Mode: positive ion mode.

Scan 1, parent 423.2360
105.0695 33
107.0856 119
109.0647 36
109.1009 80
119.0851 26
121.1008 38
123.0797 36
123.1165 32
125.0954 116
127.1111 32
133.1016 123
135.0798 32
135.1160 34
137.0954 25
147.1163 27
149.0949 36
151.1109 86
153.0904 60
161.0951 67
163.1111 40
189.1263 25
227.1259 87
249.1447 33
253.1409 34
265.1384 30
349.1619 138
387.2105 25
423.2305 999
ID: By mass alone: 147.1163 C11H15+, 133.1016 C10H13+, 123.1165 C9H15+, 119.0851 C9H11+, 109.1009 C8H13+, 109.0647 C7H9O+, 107.0856 C8H11+, 105.0695 C8H9+. RT 258 s.

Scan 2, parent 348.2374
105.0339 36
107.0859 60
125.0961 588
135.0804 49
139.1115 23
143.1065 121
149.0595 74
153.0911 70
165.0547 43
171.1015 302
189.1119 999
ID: By mass alone: 171.1015 C9H15O3+, 143.1065 C8H15O2+, 125.0961 C8H13O+, 107.0859 C8H11+. RT 258 s.

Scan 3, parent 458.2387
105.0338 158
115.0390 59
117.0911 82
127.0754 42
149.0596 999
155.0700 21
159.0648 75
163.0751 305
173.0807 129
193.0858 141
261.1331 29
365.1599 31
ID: By mass alone: 173.0807 C8H13O4+, 117.0911 C6H13O2+, 115.0390 C5H7O3+. RT 258 s.

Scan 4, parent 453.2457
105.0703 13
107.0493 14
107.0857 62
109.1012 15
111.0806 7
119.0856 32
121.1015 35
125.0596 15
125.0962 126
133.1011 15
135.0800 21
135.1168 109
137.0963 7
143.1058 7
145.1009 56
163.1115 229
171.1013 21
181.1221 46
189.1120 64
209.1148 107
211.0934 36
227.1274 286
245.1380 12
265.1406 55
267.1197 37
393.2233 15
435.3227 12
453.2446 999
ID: Possibly a dimer of the ion at 227.1274. By mass alone: 171.1013 C9H15O3+, 163.1115 C11H15O+, 145.1009 C11H13+, 135.1168 C10H15+, 135.0800 C9H11O+, 133.1011 C10H13+, 125.0962 C8H13O+, 125.0596 C7H9O2+, 119.0856 C9H11+, 109.1012 C8H13+, 107.0857 C8H11+. RT 257 s.

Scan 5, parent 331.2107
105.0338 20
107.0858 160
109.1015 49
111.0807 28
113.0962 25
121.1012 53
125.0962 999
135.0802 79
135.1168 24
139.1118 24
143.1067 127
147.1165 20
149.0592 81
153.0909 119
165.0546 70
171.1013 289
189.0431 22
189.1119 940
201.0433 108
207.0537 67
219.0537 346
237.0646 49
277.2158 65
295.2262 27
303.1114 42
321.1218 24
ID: By mass alone: 171.1013 C9H15O3+, 143.1067 C8H15O2+, 135.0802 C9H11O+, 125.0962 C8H13O+, 107.0858 C8H11+. RT 257 s.

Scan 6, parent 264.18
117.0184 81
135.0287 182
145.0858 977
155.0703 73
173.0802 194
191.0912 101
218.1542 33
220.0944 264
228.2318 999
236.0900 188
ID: By mass alone: 145.0858 C7H13O3+. RT 257 s.

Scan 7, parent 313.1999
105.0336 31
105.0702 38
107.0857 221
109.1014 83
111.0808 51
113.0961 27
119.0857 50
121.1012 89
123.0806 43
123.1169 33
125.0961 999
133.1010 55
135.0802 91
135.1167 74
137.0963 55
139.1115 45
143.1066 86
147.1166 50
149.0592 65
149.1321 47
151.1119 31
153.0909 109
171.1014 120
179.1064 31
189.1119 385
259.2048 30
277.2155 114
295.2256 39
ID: By mass alone: 171.1014 C9H15O3+, 143.1066 C8H15O2+, 137.0963 C9H13O+, 135.1167 C10H15+, 135.0802 C9H11O+, 133.1010 C10H13+, 125.0961 C8H13O+, 119.0857 C9H11+, 111.0808 C7H11O+, 109.1014 C8H13+, 107.0857 C8H11+. RT 258 s.

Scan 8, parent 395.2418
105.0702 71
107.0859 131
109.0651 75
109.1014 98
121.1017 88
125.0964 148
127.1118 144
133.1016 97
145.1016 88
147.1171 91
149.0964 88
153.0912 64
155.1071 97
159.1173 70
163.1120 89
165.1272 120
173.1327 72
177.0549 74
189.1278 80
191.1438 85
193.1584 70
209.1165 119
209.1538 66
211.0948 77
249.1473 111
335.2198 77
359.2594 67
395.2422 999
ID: By mass alone: 173.1327 C13H17+, 165.1272 C11H17O+, 163.1120 C11H15O+, 159.1173 C12H15+, 155.1071 C9H15O2+, 153.0912 C9H13O2+, 149.0964 C10H13O+, 147.1171 C11H15+, 145.1016 C11H13+, 133.1016 C10H13+, 127.1118 C8H15O+, 125.0964 C8H13O+, 109.1014 C8H13+, 109.0651 C7H9O+, 107.0859 C8H11+, 105.0702 C8H9+. RT 257 s.

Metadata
The study covers: Homo sapiens, Felis catus
Mass spectrometer: qExactive
Extract: 70% methanol swab extract
Method: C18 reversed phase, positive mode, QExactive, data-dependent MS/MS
Study: Fermentation Festival Samples GNPS
Repository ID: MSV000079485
